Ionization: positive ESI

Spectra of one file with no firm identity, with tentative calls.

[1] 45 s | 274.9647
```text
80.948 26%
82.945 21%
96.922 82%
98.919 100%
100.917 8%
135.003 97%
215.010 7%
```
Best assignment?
Reads as inorganic or metal-containing ion. (p = 0.65)

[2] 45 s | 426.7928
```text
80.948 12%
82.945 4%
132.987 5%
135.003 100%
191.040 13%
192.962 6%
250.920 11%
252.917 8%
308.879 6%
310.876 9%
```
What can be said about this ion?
Reads as inorganic or metal-containing ion. (p = 0.65)

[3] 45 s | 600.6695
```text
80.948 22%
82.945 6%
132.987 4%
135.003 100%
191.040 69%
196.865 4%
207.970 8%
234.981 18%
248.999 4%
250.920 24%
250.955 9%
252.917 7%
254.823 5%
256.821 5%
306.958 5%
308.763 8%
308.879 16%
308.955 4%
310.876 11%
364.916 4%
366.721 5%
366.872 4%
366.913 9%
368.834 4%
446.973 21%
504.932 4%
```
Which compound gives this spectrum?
Reads as inorganic or metal-containing ion. (p = 0.65)

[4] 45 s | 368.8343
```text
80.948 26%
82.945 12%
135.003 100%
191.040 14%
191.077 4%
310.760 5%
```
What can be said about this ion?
Reads as inorganic or metal-containing ion. (p = 0.65)

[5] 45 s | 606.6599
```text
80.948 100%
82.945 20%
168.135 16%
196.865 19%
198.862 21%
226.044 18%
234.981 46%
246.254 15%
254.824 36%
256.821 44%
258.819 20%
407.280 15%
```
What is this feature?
Reads as inorganic or metal-containing ion. (p = 0.65)

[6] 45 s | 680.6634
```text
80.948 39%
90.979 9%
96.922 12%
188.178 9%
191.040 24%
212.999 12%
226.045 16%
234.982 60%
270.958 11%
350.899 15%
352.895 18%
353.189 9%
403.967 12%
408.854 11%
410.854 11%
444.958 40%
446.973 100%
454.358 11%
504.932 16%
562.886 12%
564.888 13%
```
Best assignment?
Reads as inorganic or metal-containing ion. (p = 0.65)

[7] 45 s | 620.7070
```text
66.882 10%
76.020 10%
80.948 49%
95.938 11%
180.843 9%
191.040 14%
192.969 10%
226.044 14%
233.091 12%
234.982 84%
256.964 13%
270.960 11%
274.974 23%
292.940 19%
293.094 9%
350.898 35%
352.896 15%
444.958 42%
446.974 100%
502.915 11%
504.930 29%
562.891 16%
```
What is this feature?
Reads as inorganic or metal-containing ion. (p = 0.65)

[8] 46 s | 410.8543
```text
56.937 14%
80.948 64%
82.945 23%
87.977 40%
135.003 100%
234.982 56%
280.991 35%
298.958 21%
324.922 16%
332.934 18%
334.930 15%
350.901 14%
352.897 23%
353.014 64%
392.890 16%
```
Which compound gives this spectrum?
Reads as inorganic or metal-containing ion. (p = 0.65)

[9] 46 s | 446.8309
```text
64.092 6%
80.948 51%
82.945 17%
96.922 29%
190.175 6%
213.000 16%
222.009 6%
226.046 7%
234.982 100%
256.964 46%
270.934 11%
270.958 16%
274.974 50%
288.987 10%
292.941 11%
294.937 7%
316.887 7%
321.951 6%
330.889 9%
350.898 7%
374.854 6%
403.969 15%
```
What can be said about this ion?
Reads as inorganic or metal-containing ion. (p = 0.65)

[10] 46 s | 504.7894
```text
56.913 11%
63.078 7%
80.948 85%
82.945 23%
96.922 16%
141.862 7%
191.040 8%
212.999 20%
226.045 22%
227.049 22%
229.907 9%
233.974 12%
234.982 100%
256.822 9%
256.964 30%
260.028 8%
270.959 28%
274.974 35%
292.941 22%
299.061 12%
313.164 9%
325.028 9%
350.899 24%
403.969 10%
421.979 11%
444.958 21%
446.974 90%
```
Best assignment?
Reads as inorganic or metal-containing ion. (p = 0.65)

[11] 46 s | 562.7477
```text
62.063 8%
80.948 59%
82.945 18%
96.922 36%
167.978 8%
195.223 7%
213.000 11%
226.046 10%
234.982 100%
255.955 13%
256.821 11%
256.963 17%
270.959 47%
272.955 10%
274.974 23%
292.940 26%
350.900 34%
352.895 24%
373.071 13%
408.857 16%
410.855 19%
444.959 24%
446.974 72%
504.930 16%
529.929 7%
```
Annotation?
Reads as inorganic or metal-containing ion. (p = 0.65)

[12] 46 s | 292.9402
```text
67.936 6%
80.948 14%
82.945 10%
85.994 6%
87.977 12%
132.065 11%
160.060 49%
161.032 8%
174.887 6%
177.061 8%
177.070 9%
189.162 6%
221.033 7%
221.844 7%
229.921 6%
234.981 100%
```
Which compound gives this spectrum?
No confident formula. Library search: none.

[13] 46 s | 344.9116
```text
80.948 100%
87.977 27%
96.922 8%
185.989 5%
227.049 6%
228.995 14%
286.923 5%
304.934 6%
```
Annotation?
Reads as inorganic or metal-containing ion. (p = 0.65)

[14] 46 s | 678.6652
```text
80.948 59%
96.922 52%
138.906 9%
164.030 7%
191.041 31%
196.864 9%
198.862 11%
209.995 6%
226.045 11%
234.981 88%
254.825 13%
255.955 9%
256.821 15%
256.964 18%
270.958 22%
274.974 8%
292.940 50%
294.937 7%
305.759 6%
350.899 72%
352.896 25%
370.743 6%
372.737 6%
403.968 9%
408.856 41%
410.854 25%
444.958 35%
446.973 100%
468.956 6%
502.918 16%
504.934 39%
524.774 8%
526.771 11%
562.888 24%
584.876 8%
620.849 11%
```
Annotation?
Reads as inorganic or metal-containing ion. (p = 0.65)

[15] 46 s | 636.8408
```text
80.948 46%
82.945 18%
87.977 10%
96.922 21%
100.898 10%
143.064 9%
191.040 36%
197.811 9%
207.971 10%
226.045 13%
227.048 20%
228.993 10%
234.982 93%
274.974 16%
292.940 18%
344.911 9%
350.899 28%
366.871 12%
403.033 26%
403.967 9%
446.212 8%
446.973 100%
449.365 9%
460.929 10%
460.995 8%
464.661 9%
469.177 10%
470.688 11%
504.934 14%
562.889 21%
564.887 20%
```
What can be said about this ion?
Reads as inorganic or metal-containing ion. (p = 0.65)
